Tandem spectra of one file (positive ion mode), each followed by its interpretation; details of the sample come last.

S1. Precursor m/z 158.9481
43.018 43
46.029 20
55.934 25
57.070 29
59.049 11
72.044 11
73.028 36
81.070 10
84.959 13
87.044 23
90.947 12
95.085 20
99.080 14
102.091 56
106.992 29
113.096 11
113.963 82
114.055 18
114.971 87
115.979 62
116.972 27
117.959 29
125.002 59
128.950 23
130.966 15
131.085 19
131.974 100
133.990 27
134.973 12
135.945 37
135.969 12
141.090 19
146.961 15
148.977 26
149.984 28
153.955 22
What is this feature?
Likely iron adduct ion: FeC2H3N2O3+. RT 1191 s.

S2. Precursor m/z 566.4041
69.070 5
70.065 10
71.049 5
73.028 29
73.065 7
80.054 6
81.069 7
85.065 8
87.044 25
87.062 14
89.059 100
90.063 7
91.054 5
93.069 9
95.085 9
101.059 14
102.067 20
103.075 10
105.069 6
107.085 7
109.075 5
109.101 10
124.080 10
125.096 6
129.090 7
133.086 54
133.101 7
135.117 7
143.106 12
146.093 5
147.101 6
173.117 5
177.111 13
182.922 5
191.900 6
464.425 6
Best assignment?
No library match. Ranked ion formulas (unconfirmed): C32H56NO7+ 0.32. Small ions: 143.106 C8H15O2+, 133.086 C6H13O3+, 103.075 C5H11O2+, 101.059 C5H9O2+, 89.059 C4H9O2+, 87.044 C4H7O2+, 73.028 C3H5O2+, 70.065 C4H8N+. Commonly read as 133.086 (polyethylene glycol unit), 89.059 (polyethylene glycol unit), though other structures fit. RT 1186 s.

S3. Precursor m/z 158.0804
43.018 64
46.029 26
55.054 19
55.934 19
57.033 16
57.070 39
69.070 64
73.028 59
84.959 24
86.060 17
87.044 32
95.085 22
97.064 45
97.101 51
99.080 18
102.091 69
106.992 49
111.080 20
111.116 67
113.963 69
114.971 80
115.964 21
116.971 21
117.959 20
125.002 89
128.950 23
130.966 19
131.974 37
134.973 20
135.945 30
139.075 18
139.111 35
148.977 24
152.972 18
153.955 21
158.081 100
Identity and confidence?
Best ion formula, uncertain: C7H12NO3+. The call may need more than this one scan. RT 1185 s.

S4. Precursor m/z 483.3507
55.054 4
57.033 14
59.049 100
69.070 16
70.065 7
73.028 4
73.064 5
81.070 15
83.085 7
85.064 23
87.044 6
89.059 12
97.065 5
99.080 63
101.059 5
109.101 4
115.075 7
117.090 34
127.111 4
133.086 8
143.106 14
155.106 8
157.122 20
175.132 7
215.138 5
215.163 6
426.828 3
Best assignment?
[M+H]+ of C24H50O9; probably PPG (8), CC(O)COC(C)COC(C)COC(C)COC(C)COC(C)COC(C)COC(C)CO or a near isomer. Class: Organooxygen compounds. RT 1187 s.

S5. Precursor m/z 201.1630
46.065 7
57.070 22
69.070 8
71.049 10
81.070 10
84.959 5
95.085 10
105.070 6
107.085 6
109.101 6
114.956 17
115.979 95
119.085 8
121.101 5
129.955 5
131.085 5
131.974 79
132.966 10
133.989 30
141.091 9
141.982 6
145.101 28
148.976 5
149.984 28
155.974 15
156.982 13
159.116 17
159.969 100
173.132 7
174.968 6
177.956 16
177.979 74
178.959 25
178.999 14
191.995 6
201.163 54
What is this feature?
Best ion formula, uncertain: C15H21+. Some main peaks are unassigned, so the spectrum may be mixed. RT 1178 s.

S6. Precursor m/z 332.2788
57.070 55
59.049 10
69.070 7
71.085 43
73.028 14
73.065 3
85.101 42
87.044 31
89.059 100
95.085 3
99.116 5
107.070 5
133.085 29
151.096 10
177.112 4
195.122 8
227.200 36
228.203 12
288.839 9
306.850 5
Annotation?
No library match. Ranked ion formulas (unconfirmed): C18H38NO4+ 0.55. If right, neutral C18H34O4, [M+NH4]+. Small ions: 151.096 C6H15O4+, 133.085 C6H13O3+, 89.059 C4H9O2+, 87.044 C4H7O2+, 85.101 C6H13+, 73.028 C3H5O2+, 71.085 C5H11+, 57.070 C4H9+. Commonly read as 133.085 (polyethylene glycol unit), 89.059 (polyethylene glycol unit), though other structures fit. RT 1190 s.

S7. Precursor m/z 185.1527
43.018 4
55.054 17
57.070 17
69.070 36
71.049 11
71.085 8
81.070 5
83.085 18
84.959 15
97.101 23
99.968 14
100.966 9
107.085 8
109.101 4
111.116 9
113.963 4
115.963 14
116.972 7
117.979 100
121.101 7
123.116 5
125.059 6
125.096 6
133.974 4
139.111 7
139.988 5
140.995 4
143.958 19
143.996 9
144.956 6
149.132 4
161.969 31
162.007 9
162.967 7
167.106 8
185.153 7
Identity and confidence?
C11H21O2+; most likely C11H20O2 as [M+H]+. No structure assigned. Some main peaks are unassigned, so the spectrum may be mixed. RT 1183 s.

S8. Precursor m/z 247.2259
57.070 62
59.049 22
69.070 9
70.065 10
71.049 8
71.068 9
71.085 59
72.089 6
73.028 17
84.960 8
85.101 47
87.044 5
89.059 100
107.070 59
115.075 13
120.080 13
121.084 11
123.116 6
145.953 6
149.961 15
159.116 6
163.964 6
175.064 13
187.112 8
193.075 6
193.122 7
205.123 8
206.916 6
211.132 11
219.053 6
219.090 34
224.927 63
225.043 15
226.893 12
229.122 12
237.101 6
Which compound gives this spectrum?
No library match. Formula: undetermined. Small ions: 107.070 C4H11O3+, 89.059 C4H9O2+, 85.101 C6H13+, 71.085 C5H11+, 59.049 C3H7O+, 57.070 C4H9+. Commonly read as 89.059 (polyethylene glycol unit), though other structures fit. RT 1181 s.

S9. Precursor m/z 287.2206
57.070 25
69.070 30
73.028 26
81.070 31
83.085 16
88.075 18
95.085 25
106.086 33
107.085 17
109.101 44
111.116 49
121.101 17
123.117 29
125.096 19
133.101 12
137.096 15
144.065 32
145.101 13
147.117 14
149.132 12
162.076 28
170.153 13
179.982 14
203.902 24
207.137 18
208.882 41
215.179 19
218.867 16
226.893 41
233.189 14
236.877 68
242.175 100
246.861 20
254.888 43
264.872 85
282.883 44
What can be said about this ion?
C16H31O4+; most likely C16H30O4 as [M+H]+. No structure assigned. Some main peaks are unassigned, so the spectrum may be mixed. RT 1191 s.

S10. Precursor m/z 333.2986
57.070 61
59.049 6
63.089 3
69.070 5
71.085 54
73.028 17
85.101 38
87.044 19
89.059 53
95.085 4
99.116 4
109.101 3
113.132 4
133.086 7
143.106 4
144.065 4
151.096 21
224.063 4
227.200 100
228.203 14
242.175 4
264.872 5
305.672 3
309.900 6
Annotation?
Ion formula C19H41O4+; adduct and structure open. Class: Organooxygen compounds. RT 1190 s.

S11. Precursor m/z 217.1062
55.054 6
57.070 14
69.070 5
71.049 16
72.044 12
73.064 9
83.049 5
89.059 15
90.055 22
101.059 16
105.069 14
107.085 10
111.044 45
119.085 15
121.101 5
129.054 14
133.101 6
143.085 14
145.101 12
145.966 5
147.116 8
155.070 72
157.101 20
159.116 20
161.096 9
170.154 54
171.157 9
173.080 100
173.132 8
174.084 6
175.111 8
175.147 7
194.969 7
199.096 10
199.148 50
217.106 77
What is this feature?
Tentatively Lactone G (AA-DEG), O=C1CCCCC(=O)OCCOCCO1 or a related isomer (C10H16O5, [M+H]+). RT 1187 s.
Structure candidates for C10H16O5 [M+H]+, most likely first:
- Lactone G (AA-DEG), O=C1CCCCC(=O)OCCOCCO1, p=25%
- none of these, p=75%

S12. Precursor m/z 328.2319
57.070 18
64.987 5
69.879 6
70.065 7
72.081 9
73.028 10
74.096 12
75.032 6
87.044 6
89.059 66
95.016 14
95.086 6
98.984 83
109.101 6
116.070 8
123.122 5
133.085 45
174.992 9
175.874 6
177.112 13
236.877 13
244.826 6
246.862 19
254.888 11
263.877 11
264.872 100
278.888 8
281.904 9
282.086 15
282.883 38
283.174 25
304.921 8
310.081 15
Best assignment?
Best ion formula, uncertain: C14H34NO7+. Some main peaks are unassigned, so the spectrum may be mixed. RT 1185 s.

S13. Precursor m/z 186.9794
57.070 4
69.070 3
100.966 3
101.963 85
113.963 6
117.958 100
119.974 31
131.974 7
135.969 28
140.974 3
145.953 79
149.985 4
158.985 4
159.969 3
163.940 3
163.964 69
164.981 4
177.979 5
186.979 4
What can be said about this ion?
Reads as inorganic or metal-containing ion. RT 1182 s.

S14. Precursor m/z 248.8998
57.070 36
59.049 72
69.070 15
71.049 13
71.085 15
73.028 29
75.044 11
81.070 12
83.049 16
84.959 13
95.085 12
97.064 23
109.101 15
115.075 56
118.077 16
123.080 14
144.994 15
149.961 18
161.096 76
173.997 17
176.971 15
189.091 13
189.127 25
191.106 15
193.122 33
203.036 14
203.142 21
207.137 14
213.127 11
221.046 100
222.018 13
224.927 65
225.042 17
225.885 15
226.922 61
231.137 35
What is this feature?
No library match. Formula: undetermined. RT 1192 s.

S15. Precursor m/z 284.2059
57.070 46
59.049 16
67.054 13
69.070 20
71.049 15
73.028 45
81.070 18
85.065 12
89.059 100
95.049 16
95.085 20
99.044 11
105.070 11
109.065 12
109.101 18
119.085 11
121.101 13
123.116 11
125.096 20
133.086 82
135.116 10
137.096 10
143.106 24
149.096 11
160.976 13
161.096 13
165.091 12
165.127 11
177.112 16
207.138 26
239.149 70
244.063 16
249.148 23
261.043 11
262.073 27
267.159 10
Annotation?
Best ion formula, uncertain: C12H30NO6+. The call may need more than this one scan. RT 1193 s.
Structure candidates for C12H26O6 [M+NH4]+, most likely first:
- 3,6,9,12,15-Pentaoxaheptadecan-1-ol, CCOCCOCCOCCOCCOCCO, p=29%
- none of these, p=71%

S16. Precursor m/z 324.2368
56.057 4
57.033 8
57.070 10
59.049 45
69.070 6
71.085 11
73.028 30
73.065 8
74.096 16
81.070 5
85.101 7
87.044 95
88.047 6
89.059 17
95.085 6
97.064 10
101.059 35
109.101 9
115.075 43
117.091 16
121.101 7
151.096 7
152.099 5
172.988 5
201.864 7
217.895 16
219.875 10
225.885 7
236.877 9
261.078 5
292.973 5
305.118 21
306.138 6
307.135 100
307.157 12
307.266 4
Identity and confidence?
C15H34NO6+; most likely C15H30O6 as [M+NH4]+. No structure assigned. RT 1188 s.

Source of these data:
Source: Archangium primigenium
MS platform: Orbitrap Fusion
Sample metadata: method: Orbitrap Fusion
Dataset: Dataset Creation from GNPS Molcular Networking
